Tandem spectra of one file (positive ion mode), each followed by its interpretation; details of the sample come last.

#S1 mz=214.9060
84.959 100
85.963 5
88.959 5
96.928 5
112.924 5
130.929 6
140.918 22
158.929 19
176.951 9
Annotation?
Likely inorganic or metal-containing ion. RT 39 s.

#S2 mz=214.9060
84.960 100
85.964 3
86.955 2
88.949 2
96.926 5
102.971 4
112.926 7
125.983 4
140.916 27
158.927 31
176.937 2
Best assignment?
Likely inorganic or metal-containing ion. RT 40 s.

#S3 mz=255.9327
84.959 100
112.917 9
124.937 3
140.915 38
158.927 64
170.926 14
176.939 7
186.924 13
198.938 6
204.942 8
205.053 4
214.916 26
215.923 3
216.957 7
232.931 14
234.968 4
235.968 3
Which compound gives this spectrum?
Likely inorganic or metal-containing ion. RT 41 s.

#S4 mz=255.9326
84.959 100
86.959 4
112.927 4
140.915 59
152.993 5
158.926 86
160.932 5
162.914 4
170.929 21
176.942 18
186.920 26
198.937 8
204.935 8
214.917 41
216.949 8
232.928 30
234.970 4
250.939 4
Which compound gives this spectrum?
Likely inorganic or metal-containing ion. RT 42 s.

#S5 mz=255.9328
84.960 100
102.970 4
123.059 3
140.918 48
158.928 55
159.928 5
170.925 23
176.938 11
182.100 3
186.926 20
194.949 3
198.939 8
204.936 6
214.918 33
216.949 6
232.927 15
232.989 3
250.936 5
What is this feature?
Likely inorganic or metal-containing ion. RT 43 s.

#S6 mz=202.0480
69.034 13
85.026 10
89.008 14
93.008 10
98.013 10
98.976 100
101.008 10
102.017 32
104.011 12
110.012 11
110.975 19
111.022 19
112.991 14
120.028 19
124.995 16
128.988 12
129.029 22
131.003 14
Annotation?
Likely calcium adduct ion: CaC6H14N2OS+. RT 48 s.

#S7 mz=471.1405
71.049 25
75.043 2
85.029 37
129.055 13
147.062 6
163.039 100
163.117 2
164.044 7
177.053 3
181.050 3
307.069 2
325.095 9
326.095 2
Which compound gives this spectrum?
Likely metal adduct ion. RT 357 s.

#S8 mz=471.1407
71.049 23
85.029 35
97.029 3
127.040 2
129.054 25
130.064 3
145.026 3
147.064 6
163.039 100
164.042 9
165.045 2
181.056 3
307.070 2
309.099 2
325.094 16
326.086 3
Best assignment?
Likely metal adduct ion. RT 358 s.

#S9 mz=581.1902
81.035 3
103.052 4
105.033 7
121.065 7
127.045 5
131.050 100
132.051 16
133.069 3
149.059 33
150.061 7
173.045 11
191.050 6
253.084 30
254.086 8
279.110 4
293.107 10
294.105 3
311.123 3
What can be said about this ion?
Ion formula probably C27H33O14+. This scan alone may not settle the call. RT 393 s.

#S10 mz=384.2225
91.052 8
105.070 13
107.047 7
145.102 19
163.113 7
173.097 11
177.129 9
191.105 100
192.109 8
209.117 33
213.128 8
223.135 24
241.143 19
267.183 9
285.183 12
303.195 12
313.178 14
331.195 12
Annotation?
Ion formula probably C16H34NO9+. This spectrum alone may not be enough to confirm it. RT 615 s.

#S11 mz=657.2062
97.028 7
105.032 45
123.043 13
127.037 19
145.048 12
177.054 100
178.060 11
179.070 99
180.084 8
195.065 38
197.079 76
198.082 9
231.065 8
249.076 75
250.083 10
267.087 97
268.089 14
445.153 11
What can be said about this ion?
Peaks explained: 179.070 C10H11O3+, 177.054 C10H9O3+. C29H37O17+; most likely C29H36O17 as [M+H]+. No structure assigned. Class: Prenol lipids. RT 632 s.

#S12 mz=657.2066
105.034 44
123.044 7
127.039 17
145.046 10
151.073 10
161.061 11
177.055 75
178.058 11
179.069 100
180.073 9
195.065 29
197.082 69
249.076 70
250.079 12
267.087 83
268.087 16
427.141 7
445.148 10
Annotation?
Fragments: 267.087 C13H15O6+, 179.069 C10H11O3+. C29H37O17+; most likely C29H36O17 as [M+H]+. No structure assigned. RT 634 s.

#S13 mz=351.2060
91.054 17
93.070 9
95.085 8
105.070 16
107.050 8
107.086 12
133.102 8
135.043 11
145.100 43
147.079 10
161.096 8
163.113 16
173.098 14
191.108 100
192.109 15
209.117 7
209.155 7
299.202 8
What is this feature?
Ion formula probably C22H27N2O2+. This scan alone may not settle the call. RT 674 s.

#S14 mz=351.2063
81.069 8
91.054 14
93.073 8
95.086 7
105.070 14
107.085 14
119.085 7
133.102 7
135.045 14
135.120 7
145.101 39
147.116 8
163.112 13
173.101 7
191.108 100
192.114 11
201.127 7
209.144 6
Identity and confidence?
Ion formula probably C22H27N2O2+. This scan alone may not settle the call. RT 676 s.

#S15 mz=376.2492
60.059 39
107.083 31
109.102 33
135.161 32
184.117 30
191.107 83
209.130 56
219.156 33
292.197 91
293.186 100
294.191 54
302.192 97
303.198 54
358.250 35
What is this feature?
Ion formula probably C22H34NO4+. This scan alone may not settle the call. RT 768 s.

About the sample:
Organism or sample type: Eremophila aureivisca
Instrument: micrOTOF-Q II
Setting: eremean
Material: leaf extract
Phylogenetic clade: h
Project: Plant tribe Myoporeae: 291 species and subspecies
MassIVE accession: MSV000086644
